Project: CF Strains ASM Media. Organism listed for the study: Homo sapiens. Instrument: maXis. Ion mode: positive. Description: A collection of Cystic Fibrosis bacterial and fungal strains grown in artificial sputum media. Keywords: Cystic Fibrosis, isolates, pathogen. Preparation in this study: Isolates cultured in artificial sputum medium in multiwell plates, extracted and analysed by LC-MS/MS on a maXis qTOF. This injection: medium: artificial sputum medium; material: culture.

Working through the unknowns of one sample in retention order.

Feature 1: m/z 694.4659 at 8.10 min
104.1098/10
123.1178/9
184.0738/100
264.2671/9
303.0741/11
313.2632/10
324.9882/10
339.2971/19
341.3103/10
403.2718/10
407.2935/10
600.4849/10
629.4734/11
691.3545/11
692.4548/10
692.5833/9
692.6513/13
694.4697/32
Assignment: Tentatively the lipid PS 29:0 (C35H68NO10P, [M+H]+).

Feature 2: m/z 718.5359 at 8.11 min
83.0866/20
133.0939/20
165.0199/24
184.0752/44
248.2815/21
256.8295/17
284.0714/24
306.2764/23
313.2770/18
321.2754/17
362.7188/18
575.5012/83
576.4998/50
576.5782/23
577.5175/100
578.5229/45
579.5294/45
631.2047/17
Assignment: Best ion formula, uncertain: C39H77NO8P+.

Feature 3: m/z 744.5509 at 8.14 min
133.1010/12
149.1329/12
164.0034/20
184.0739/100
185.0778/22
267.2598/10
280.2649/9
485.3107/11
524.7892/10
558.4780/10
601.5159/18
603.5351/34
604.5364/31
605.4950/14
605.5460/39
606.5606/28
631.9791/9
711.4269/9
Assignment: Fragments: 603.5351 C39H71O4+, 184.0739 C5H15NO4P+, 149.1329 C11H17+. Best ion formula, uncertain: C41H79NO8P+.

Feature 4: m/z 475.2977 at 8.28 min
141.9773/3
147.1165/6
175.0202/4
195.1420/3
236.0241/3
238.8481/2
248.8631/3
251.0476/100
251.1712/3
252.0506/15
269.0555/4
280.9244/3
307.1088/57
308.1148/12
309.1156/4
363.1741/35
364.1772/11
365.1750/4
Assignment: Tentatively bis(2,4-ditert-butylphenyl) hydrogen phosphate, CC(C)(C)c1ccc(OP(=O)(O)Oc2ccc(C(C)(C)C)cc2C(C)(C)C)c(C(C)(C)C)c1 (C28H43O4P, [M+H]+).
Ranked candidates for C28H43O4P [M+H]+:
- bis(2,4-ditert-butylphenyl) hydrogen phosphate, CC(C)(C)c1ccc(OP(=O)(O)Oc2ccc(C(C)(C)C)cc2C(C)(C)C)c(C(C)(C)C)c1, p=0.68
- not listed, p=0.32

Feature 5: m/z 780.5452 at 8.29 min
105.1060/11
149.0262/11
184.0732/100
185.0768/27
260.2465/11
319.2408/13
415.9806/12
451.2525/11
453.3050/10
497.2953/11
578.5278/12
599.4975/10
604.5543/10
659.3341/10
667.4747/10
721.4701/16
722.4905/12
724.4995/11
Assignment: Best ion formula, uncertain: C42H80NNaO8P+. This ion alone may not settle the call.

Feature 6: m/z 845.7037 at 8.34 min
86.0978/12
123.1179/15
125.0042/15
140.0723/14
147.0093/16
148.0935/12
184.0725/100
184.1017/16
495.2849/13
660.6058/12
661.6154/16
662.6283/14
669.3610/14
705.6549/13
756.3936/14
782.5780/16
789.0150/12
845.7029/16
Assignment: Tentatively the lipid PC O-40:2 (C48H94NO7P, [M+NH4]+). A better scan would help confirm this.

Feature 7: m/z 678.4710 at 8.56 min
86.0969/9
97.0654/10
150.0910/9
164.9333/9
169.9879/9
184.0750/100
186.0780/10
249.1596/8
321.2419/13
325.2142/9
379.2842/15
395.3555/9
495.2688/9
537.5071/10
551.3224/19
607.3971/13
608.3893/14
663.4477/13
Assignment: Best ion formula, uncertain: C35H69NO9P+.

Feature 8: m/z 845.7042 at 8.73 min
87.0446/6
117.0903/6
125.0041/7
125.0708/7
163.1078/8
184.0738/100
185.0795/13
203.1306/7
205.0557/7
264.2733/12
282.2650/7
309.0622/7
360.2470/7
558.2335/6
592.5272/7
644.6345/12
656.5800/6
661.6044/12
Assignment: Tentatively the lipid PC O-40:2 (C48H94NO7P, [M+NH4]+). A better scan would help confirm this.

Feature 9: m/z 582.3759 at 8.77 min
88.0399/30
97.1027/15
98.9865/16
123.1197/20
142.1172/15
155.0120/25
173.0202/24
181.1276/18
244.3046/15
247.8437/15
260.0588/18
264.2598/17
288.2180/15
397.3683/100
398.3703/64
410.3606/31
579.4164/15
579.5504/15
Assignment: Fragment formulas: 410.3606 C25H48NO3+, 397.3683 C25H49O3+. Tentatively the lipid LPS 22:0 (C28H56NO9P, [M+H]+).

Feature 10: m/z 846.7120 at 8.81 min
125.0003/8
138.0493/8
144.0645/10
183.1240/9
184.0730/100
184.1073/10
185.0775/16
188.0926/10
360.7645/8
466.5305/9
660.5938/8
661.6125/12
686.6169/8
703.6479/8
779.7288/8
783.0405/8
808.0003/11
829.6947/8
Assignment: Tentatively the lipid PC O-40:2 (C48H94NO7P, [M+NH4]+). What was isolated is the M+1 isotope of that ion.

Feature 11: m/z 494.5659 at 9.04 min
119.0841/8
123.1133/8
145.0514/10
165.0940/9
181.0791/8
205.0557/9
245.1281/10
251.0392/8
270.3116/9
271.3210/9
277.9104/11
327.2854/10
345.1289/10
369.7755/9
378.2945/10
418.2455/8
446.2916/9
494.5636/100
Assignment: Best ion formula, uncertain: C34H72N+.

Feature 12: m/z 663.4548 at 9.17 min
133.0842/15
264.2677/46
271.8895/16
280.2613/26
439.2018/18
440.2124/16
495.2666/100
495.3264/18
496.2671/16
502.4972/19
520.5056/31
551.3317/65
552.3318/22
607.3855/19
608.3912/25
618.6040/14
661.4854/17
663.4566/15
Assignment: Assigned ions: 551.3317 C34H48O4P+, 495.2666 C30H40O4P+, 439.2018 C26H32O4P+. Tentatively Tris(2,4-di-tert-butylphenyl)phosphate, CC(C)(C)c1ccc(OP(=O)(Oc2ccc(C(C)(C)C)cc2C(C)(C)C)Oc2ccc(C(C)(C)C)cc2C(C)(C)C)c(C(C)(C)C)c1 (C42H63O4P, [M+H]+). Much of the strong signal is not assigned to this ion.

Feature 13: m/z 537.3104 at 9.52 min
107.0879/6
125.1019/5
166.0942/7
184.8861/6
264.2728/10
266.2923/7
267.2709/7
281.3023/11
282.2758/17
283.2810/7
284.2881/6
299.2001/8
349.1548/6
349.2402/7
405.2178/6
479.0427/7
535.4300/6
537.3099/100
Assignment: Best ion formula, uncertain: C31H47NaO4P+. This ion alone may not settle the call.

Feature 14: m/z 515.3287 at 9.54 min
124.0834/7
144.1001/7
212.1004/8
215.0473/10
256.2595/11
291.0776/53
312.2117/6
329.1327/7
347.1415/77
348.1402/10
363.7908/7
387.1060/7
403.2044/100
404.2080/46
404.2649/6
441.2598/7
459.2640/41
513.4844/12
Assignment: Likely formula C31H47O4P ([M+H]+, ion C31H48O4P+).
Ranked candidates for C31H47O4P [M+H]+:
- CC(=O)CP(=O)(Oc1ccc(C(C)(C)C)cc1C(C)(C)C)Oc1ccc(C(C)(C)C)cc1C(C)(C)C (in silico), p=0.06
- CC(C)(C)c1cc2c(c(C(C)(C)C)c1)OP(=O)(O)Oc1c(cc(C(C)(C)C)cc1C(C)(C)C)CCC2, p=0.06
- not listed, p=0.88

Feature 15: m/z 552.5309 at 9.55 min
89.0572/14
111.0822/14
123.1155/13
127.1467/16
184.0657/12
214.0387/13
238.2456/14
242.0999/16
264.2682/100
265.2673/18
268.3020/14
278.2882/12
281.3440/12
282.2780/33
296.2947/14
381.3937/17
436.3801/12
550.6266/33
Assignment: The ion is C35H70NO3+. A better scan would help confirm this.

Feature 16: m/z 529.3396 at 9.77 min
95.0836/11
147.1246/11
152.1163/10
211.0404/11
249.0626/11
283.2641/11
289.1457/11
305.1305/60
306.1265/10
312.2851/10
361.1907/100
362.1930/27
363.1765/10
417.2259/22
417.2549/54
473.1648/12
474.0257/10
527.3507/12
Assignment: Low-mass fragments fit 147.1246 C5H15N4O+.

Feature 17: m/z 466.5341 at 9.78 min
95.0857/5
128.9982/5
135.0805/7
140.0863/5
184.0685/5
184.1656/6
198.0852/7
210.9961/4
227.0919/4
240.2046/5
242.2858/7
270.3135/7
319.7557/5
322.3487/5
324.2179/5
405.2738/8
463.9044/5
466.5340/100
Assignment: Best ion formula, uncertain: C32H68N+.

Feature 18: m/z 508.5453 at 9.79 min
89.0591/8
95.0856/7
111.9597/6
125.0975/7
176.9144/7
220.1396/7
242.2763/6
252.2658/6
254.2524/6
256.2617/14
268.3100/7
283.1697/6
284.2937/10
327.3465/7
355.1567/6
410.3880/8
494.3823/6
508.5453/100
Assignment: Fragments: 284.2937 C18H38NO+, 256.2617 C16H34NO+, 95.0856 C7H11+. Best ion formula, uncertain: C34H70NO+.

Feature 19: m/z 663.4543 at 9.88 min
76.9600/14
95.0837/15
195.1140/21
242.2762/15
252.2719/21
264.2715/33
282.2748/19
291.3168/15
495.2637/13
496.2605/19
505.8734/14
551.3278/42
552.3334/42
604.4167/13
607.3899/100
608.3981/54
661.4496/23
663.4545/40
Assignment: Main product ions: 607.3899 C38H56O4P+, 551.3278 C34H48O4P+, 495.2637 C30H40O4P+, 195.1140 C8H20O3P+. Tentatively Tris(2,4-di-tert-butylphenyl)phosphate, CC(C)(C)c1ccc(OP(=O)(Oc2ccc(C(C)(C)C)cc2C(C)(C)C)Oc2ccc(C(C)(C)C)cc2C(C)(C)C)c(C(C)(C)C)c1 or a related isomer (C42H63O4P, [M+H]+).

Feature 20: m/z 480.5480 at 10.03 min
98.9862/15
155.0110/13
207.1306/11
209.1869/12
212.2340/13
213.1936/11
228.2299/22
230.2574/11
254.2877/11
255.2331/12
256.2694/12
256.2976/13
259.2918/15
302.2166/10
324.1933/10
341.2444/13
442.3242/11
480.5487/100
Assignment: Best ion formula, uncertain: C33H70N+. A better scan would help confirm this. Much of the strong signal is not assigned to this ion.

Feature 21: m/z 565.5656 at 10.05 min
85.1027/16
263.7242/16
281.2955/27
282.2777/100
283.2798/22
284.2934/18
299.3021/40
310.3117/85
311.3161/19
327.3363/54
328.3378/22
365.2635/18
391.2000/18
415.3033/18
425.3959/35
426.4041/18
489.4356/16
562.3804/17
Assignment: The ion is C36H73N2O2+. A better scan would help confirm this. Much of the strong signal is not assigned to this ion.

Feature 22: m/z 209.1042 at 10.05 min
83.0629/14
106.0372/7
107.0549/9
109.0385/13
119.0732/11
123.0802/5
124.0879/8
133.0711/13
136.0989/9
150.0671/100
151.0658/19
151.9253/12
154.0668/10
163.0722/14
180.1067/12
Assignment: Candidate ion formulas, none certain: C9H13N4O2+ (51% of fragment height).

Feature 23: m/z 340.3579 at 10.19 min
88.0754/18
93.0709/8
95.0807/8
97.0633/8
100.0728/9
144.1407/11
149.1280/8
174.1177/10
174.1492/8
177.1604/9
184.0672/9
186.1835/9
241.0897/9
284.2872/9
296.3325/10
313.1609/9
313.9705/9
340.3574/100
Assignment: Best ion formula, uncertain: C22H46NO+.

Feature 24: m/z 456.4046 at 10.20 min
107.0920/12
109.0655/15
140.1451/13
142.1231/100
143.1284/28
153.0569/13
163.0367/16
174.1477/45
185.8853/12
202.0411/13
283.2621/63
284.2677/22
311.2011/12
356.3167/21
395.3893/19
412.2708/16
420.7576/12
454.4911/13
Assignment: Peaks explained: 283.2621 C18H35O2+, 142.1231 C8H16NO+. Best ion formula, uncertain: C27H54NO4+.

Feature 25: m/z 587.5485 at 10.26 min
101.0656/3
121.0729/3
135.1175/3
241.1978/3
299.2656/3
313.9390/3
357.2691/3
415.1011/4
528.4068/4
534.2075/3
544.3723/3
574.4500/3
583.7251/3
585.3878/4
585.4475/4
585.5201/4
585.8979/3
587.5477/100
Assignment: Best ion formula, uncertain: C36H72N2NaO2+. This ion alone may not settle the call.
